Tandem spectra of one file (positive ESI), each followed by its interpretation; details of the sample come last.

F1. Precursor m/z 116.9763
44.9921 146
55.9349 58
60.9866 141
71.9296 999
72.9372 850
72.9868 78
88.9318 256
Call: Reads as inorganic or metal-containing ion.

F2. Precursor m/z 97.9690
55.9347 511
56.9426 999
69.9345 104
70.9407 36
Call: Reads as inorganic or metal-containing ion.

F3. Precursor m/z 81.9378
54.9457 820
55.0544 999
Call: Reads as inorganic or metal-containing ion. This scan alone may not settle the call.

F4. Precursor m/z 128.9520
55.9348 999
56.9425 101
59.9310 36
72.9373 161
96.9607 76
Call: Reads as inorganic or metal-containing ion.

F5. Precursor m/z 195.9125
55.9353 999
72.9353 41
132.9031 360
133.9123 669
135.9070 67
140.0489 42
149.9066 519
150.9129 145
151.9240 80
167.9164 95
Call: Reads as inorganic or metal-containing ion.

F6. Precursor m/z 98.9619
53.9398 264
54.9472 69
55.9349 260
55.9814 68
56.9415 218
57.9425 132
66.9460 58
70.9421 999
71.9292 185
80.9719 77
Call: Reads as inorganic or metal-containing ion.

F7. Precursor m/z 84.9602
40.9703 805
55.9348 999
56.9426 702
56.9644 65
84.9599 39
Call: Reads as inorganic or metal-containing ion.

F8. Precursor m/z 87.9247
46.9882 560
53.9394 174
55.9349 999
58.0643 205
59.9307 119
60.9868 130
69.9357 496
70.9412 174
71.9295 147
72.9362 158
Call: Reads as inorganic or metal-containing ion.

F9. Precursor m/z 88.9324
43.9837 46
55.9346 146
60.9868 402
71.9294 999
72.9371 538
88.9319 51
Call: Reads as inorganic or metal-containing ion.

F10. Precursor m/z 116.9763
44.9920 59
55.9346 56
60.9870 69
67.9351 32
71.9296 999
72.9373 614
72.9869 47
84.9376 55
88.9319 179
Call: Reads as inorganic or metal-containing ion.

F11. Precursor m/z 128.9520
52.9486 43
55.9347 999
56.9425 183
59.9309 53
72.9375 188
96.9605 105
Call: Reads as inorganic or metal-containing ion.

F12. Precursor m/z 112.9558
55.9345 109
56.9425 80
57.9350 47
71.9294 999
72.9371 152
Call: Reads as inorganic or metal-containing ion.

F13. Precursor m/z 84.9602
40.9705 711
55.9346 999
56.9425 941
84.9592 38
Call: Reads as inorganic or metal-containing ion.

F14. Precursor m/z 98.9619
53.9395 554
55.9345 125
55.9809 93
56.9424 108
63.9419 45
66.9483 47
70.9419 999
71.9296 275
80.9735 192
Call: Reads as inorganic or metal-containing ion.

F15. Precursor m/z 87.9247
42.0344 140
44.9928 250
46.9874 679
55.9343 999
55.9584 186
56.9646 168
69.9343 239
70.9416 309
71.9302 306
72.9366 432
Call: Reads as inorganic or metal-containing ion.

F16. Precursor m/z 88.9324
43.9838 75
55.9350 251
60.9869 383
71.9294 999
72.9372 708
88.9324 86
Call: Reads as inorganic or metal-containing ion.

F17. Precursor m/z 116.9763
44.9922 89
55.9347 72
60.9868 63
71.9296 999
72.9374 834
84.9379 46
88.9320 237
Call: Reads as inorganic or metal-containing ion.

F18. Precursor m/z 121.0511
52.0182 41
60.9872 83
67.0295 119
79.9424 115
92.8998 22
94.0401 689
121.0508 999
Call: Mass differences fit HCN to 94.0401. Likely Purine, c1ncc2nc[nH]c2n1 (C5H4N4, [M+H]+). Class: Diazines.
Structure candidates for C5H4N4 [M+H]+, most likely first: 80% Purine, c1ncc2nc[nH]c2n1 | 4% 4-aminopyrimidine-5-carbonitrile, N#Cc1cncnc1N | 3% 1H-pyrrolo[2,3-d]imidazol-5-imine, N=C1C=c2[nH]cnc2=N1 | 13% other

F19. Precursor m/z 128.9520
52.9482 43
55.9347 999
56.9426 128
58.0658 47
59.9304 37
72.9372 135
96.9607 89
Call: Reads as inorganic or metal-containing ion.

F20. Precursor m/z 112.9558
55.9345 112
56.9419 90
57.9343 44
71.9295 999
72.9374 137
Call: Reads as inorganic or metal-containing ion.

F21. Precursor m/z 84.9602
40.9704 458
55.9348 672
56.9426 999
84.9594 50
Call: Reads as inorganic or metal-containing ion.

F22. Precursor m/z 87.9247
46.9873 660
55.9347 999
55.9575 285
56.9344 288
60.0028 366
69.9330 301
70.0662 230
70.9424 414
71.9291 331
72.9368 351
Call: Reads as inorganic or metal-containing ion.

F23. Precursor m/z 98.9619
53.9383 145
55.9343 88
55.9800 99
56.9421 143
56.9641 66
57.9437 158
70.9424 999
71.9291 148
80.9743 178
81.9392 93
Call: Reads as inorganic or metal-containing ion.

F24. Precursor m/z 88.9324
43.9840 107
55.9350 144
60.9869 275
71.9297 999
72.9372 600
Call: Reads as inorganic or metal-containing ion.

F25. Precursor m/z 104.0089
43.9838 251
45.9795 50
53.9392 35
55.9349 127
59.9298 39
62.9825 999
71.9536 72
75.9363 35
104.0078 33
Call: Reads as inorganic or metal-containing ion.

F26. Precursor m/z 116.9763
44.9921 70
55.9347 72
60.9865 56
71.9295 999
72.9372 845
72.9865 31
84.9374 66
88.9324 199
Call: Reads as inorganic or metal-containing ion.

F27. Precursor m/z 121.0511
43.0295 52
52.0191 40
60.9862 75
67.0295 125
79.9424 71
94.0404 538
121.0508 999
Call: Mass differences fit HCN to 94.0404. Likely Purine, c1ncc2nc[nH]c2n1 (C5H4N4, [M+H]+).
Structure candidates for C5H4N4 [M+H]+, most likely first: 80% Purine, c1ncc2nc[nH]c2n1 | 4% 4-aminopyrimidine-5-carbonitrile, N#Cc1cncnc1N | 3% 1H-pyrrolo[2,3-d]imidazol-5-imine, N=C1C=c2[nH]cnc2=N1 | 13% other

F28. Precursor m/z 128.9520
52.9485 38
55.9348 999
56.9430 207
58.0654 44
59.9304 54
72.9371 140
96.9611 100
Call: Reads as inorganic or metal-containing ion.

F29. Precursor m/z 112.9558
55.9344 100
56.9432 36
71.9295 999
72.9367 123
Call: Reads as inorganic or metal-containing ion.

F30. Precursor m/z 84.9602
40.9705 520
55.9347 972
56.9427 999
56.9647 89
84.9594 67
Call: Reads as inorganic or metal-containing ion.

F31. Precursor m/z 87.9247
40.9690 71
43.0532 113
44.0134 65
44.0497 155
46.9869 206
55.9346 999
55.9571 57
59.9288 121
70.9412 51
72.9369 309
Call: Reads as inorganic or metal-containing ion.

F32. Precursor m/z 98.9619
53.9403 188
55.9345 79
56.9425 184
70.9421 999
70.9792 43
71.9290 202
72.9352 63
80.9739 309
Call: Reads as inorganic or metal-containing ion.

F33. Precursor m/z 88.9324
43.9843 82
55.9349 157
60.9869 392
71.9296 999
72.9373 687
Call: Reads as inorganic or metal-containing ion.

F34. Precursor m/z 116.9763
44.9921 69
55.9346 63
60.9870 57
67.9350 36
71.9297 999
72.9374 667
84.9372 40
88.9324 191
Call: Reads as inorganic or metal-containing ion.

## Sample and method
Source: Homo sapiens
Instrument: 6545 Q-TOF LC/MS
Study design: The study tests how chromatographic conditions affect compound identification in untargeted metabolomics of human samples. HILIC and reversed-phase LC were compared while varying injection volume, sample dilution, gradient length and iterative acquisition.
This injection: dose: 10 uL injection
Data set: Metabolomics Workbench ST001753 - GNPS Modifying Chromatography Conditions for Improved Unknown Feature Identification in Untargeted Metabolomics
Tags: GNPS
Repository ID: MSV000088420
